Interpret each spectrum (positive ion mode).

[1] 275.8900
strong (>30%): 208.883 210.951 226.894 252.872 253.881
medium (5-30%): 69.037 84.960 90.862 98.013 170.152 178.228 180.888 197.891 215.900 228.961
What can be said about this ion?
Likely inorganic or metal-containing ion. (p = 0.80). tR 12.4 min.

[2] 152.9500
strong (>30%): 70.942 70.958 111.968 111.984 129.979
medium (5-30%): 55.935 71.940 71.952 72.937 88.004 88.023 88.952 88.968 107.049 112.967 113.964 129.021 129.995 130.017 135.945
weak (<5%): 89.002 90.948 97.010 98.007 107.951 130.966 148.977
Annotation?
Likely inorganic or metal-containing ion. (p = 0.80). tR 12.4 min.

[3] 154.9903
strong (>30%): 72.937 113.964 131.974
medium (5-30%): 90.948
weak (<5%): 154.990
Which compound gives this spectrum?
Likely inorganic or metal-containing ion. (p = 0.80). tR 12.4 min.

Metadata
Acquired on: Q Exactive
Run type: blank
Method: C18 RP-UHPLC positive, Q Exactive
Title: cheese cultures - Jan 2018
